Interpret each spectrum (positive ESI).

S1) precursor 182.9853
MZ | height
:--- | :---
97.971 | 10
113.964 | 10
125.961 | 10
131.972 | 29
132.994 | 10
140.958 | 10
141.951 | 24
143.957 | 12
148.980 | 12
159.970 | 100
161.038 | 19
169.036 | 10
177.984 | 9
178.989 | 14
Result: Reads as inorganic or metal-containing ion. A better scan would help confirm this. (p = 0.78). Retention 206 s.

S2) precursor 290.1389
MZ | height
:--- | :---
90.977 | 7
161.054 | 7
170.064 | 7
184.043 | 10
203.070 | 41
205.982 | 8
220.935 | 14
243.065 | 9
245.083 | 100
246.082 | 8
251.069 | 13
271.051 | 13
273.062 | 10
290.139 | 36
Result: Best ion formula, uncertain: C16H20NO4+. Retention 231 s.

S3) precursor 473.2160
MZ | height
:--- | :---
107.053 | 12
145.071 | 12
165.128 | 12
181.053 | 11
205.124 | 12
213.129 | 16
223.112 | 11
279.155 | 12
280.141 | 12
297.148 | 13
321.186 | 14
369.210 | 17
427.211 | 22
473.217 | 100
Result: Best ion formula, uncertain: C26H33O8+. A better scan would help confirm this. Retention 186 s.

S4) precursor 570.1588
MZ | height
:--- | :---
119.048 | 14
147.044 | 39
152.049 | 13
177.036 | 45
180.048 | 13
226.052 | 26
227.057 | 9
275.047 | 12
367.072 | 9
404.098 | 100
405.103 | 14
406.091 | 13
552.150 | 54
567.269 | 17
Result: Neutral losses: H2O to 552.150. Candidate ion formulas, none certain: C32H28NO7S+ (92% of fragment height). Assuming C32H28NO7S+: fragment formulas: 552.150 C32H26NO6S+, 404.098 C23H18NO4S+, 226.052 C10H12NO3S+, 180.048 C9H10NOS+, 177.036 C10H9OS+, 152.049 C11H6N+, 147.044 C9H7O2+, 119.048 C8H7O+. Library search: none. Retention 206 s.

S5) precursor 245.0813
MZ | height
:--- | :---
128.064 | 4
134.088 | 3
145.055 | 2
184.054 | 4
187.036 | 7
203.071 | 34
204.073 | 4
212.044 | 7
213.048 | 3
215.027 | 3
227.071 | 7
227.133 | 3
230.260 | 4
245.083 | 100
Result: Best ion formula, uncertain: C14H13O4+. A better scan would help confirm this. (p = 0.82). Retention 202 s.
Annotated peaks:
m/z 203.071 C12H11O3+ (loss of C2H2O)
m/z 227.071 C14H11O3+ (loss of H2O)
m/z 245.083 C14H13O4+ precursor

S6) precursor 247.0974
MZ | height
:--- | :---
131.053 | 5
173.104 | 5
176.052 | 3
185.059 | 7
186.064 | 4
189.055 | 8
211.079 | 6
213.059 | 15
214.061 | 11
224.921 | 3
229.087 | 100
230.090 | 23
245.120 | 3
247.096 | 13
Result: Likely formula C14H14O4 ([M+H]+, ion C14H15O4+). A better scan would help confirm this. (p = 0.76). Retention 191 s.
Annotated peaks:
m/z 185.059 C12H9O2+ (loss of C2H6O2)
m/z 189.055 C11H9O3+ (loss of C3H6O)
m/z 229.087 C14H13O3+ (loss of H2O)
m/z 247.096 C14H15O4+ precursor
Structure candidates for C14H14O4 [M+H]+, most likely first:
Aegelinol, CC1(C)Oc2cc3oc(=O)ccc3cc2CC1O: 6%
Torachrysone, COc1cc(O)c2c(O)c(C(C)=O)c(C)cc2c1: 5%
Marmesin, CC(C)(O)C1Cc2cc3ccc(=O)oc3cc2O1: 3%
other: 86%

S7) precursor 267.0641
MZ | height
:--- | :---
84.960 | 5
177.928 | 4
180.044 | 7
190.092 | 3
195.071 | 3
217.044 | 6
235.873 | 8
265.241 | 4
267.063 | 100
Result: Composition C14H12NaO4+; not identified further. Another ion of the same compound would help confirm this. Retention 230 s.

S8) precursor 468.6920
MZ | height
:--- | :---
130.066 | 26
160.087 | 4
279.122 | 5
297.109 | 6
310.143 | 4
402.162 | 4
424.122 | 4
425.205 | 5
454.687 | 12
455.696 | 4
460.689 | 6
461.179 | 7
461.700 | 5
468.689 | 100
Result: By mass alone: 130.066 C9H8N+. Often a marker: 130.066 (indole methylene); isomers are possible. Formula: undetermined. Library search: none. Retention 192 s.

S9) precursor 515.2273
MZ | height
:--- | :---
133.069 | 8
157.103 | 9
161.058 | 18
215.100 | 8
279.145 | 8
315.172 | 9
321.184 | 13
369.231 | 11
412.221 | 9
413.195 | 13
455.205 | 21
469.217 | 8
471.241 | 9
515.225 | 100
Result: Best ion formula, uncertain: C28H35O9+. (p = 0.60). Retention 209 s.
Annotated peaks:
m/z 279.145 C12H23O7+
m/z 315.172 C23H23O+
m/z 321.184 C22H25O2+ (loss of C6H10O7)
m/z 413.195 C24H29O6+ (loss of C4H6O3)
m/z 455.205 C26H31O7+ (loss of C2H4O2)
m/z 471.241 C27H35O7+ (loss of CO2)
m/z 515.225 C28H35O9+ precursor

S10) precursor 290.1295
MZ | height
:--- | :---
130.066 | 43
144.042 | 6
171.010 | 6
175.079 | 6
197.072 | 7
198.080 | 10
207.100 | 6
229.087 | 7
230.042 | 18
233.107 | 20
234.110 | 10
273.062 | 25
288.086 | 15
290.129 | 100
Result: Best ion formula, uncertain: C18H16N3O+. A better scan would help confirm this. Retention 228 s.

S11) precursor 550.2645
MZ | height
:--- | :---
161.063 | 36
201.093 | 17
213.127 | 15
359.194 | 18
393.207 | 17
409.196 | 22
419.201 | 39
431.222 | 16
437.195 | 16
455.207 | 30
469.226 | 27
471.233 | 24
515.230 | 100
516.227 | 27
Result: Best ion formula, uncertain: C28H40NO10+. Another ion of the same compound would help confirm this. (p = 0.56). Retention 210 s.
Annotated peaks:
m/z 213.127 C15H17O+
m/z 393.207 C25H29O4+ (loss of C3H11NO6)
m/z 437.195 C26H29O6+ (loss of C2H11NO4)
m/z 455.207 C26H31O7+ (loss of C2H9NO3)
m/z 469.226 C27H33O7+ (loss of CH7NO3)
m/z 515.230 C28H35O9+ (loss of H2O + NH3)
m/z 516.227 C27H34NO9+ (loss of CH6O)

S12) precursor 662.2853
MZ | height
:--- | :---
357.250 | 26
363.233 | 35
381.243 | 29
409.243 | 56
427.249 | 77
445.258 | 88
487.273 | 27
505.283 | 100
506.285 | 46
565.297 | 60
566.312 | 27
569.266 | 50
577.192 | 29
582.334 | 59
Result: Best ion formula, uncertain: C30H48NO13S+. A better scan would help confirm this. (p = 0.76). Retention 195 s.
Annotated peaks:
m/z 565.297 C30H45O10+ (loss of H3NO3S)
m/z 577.192 C25H37O13S+ (loss of C5H11N)

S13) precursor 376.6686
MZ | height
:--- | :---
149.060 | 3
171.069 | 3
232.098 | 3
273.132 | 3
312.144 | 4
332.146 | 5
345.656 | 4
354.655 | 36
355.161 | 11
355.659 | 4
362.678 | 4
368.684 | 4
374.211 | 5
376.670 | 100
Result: Reads as inorganic or metal-containing ion. A better scan would help confirm this. (p = 0.78). Retention 218 s.

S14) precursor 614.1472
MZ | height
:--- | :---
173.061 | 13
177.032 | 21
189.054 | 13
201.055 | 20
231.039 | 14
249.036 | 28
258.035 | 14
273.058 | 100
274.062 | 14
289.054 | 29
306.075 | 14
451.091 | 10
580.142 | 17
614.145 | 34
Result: Candidate ion formulas, none certain: C27H29NNaO14+ (96% of fragment height). Top candidate: [M+Na]+ of C27H29NO14. Assuming C27H29NNaO14+: assigned ions: 249.036 C10H10NaO6+, 201.055 C12H9O3+, 173.061 C11H9O2+. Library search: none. Retention 190 s.

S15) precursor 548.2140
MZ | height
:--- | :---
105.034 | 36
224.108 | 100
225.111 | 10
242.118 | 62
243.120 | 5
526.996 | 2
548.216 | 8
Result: Best ion formula, uncertain: C27H34NO11+. A better scan would help confirm this. (p = 0.82). Retention 185 s.
Annotated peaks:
m/z 105.034 C7H5O+
m/z 224.108 C15H14NO+
m/z 242.118 C15H16NO2+
m/z 548.216 C27H34NO11+ precursor

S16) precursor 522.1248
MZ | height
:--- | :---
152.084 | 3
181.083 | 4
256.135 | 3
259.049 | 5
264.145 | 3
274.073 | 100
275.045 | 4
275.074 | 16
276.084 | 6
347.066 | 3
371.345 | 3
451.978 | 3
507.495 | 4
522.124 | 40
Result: Candidate ion formulas, none certain: C15H30N3O13P2+ (85% of fragment height). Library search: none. Retention 225 s.

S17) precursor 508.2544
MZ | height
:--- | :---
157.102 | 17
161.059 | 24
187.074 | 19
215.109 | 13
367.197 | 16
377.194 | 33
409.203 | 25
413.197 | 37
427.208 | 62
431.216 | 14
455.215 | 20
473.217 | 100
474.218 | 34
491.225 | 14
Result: Best ion formula, uncertain: C26H38NO9+. (p = 0.83). Retention 184 s.
Annotated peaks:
m/z 157.102 C12H13+
m/z 161.059 C10H9O2+
m/z 187.074 C12H11O2+
m/z 367.197 C16H31O9+ (loss of C10H7N)
m/z 377.194 C21H29O6+ (loss of C5H9NO3)
m/z 409.203 C25H29O5+ (loss of CH9NO4)
m/z 413.197 C24H29O6+ (loss of C2H9NO3)
m/z 427.208 C25H31O6+ (loss of CH7NO3)
m/z 473.217 C26H33O8+ (loss of H2O + NH3)
m/z 491.225 C26H35O9+ (loss of NH3)

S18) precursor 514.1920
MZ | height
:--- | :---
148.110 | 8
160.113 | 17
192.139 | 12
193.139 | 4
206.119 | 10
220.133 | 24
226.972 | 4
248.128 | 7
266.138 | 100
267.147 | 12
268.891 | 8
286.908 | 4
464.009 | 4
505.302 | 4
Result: Best ion formula, uncertain: C23H32NO12+. Another ion of the same compound would help confirm this. (p = 0.52). Retention 200 s.
Annotated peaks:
m/z 160.113 C11H14N+
m/z 192.139 C12H18NO+
m/z 220.133 C13H18NO2+
m/z 248.128 C14H18NO3+
m/z 266.138 C14H20NO4+

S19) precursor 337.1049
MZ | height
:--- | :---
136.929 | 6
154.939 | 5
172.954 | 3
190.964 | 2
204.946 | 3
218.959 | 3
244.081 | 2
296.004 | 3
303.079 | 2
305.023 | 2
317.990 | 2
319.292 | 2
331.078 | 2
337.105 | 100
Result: Best ion formula, uncertain: C20H17O5+. A better scan would help confirm this. Retention 200 s.

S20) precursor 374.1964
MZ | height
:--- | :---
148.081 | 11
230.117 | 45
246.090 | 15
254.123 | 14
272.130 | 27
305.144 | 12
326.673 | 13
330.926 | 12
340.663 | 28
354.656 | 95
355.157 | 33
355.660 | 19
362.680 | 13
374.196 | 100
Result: Composition C21H28NO5+; not identified further. A better scan would help confirm this. Some main peaks are unassigned, so the spectrum may be mixed. Retention 216 s.

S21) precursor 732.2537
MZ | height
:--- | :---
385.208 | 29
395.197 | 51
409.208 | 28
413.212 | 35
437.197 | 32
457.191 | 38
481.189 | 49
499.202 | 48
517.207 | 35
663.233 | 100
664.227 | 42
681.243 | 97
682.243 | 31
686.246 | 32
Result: Neutral losses: CH2O2 to 686.246. Candidate ion formulas, none certain: C35H42NO16+ (100% of fragment height). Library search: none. Retention 225 s.

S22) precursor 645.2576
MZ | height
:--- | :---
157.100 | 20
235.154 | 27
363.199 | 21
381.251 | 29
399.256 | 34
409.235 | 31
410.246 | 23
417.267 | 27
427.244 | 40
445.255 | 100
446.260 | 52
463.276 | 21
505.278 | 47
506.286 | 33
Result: Likely formula C30H44O13S ([M+H]+, ion C30H45O13S+). A better scan would help confirm this. (p = 0.76). Retention 196 s.
Annotated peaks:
m/z 157.100 C12H13+
m/z 235.154 C11H23O5+
m/z 381.251 C18H37O8+
m/z 409.235 C26H33O4+
m/z 417.267 C22H41O5S+
m/z 427.244 C26H35O5+
m/z 445.255 C26H37O6+

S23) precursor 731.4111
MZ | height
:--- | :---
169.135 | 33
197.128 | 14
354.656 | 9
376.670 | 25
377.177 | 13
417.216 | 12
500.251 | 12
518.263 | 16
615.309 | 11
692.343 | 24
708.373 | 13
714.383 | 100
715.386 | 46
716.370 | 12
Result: Likely formula C35H51N7O9 ([M+NH4]+, ion C35H55N8O9+). (p = 0.79). Retention 216 s.
Annotated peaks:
m/z 169.135 C9H17N2O+
m/z 197.128 C10H17N2O2+
m/z 500.251 C25H34N5O6+
m/z 518.263 C25H36N5O7+
m/z 714.383 C35H52N7O9+ (loss of NH3)
Structure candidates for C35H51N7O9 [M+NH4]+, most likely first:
CC(C)C1NC(=O)C2CCCN2C(=O)C(C(C)C)NC(=O)C2CCCN2C(=O)C(C(C)O)NC(=O)CNC(=O)C(Cc2ccc(O)cc2)NC1=O (in silico): 10%
other: 90%

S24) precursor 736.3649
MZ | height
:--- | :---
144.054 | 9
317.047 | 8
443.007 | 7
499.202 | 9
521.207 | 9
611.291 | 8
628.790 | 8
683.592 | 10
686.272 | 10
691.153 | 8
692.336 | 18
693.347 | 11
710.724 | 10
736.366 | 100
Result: Best ion formula, uncertain: C35H51N7NaO9+. A better scan would help confirm this. (p = 0.81). Retention 219 s.
Annotated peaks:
m/z 144.054 C6H7N3Na+
m/z 736.366 C35H51N7NaO9+ precursor

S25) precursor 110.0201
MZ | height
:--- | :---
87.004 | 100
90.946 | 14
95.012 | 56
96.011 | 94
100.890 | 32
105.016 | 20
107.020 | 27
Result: Reads as magnesium adduct ion (MgC2H7O2Na+). A better scan would help confirm this. (p = 0.80). Retention 206 s.

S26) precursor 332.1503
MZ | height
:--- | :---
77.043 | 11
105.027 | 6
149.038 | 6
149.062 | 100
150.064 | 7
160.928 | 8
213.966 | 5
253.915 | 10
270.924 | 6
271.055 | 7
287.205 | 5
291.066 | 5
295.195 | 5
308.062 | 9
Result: Best ion formula, uncertain: C18H22NO5+. A better scan would help confirm this. Some main peaks are unassigned, so the spectrum may be mixed. Retention 221 s.

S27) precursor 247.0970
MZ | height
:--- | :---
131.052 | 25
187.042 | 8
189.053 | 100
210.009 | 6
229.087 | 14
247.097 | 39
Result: Likely Diallyl phthalate, C=CCOC(=O)c1ccccc1C(=O)OCC=C or a close isomer (C14H14O4, [M+H]+). (p = 0.77). Retention 227 s.
Annotated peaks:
m/z 189.053 C11H9O3+ (loss of C3H6O)
m/z 229.087 C14H13O3+ (loss of H2O)
m/z 247.097 C14H15O4+ precursor
Structure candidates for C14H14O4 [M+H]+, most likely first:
Diallyl phthalate, C=CCOC(=O)c1ccccc1C(=O)OCC=C: 30%
other: 70%

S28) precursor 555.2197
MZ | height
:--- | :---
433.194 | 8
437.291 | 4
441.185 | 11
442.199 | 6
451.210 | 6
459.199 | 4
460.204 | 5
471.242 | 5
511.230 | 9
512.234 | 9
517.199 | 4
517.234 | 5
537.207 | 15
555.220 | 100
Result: Best ion formula, uncertain: C28H36NaO10+. (p = 0.58). Retention 210 s.
Annotated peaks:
m/z 433.194 C25H30NaO5+ (loss of C3H6O5)
m/z 441.185 C23H30NaO7+ (loss of C5H6O3)
m/z 511.230 C27H36NaO8+ (loss of CO2)
m/z 517.199 C25H34NaO10+ (loss of C3H2)
m/z 537.207 C28H34NaO9+ (loss of H2O)
m/z 555.220 C28H36NaO10+ precursor

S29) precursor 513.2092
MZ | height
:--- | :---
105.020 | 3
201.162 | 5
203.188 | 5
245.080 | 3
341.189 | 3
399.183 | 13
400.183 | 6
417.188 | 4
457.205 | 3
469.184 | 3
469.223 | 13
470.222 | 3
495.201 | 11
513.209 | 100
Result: Best ion formula, uncertain: C26H34NaO9+. (p = 0.63). Retention 184 s.
Annotated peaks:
m/z 399.183 C23H27O6+ (loss of C3H7NaO3)
m/z 469.223 C25H34NaO7+ (loss of CO2)
m/z 495.201 C26H32NaO8+ (loss of H2O)
m/z 513.209 C26H34NaO9+ precursor

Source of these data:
Species: Citrus sinensis
MS platform: maXis 4G
Study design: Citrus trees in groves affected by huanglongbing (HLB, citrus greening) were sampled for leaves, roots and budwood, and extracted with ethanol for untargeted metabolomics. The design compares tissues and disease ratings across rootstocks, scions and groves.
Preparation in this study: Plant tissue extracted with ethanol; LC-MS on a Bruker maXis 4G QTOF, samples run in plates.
Material: Roots
Strain: Ruby Red
Health: Sick
Hlb disease rating: 4
Genotype: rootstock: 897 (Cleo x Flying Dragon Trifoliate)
Study: UCR citrus Valencia Citron 2D leaf mapping
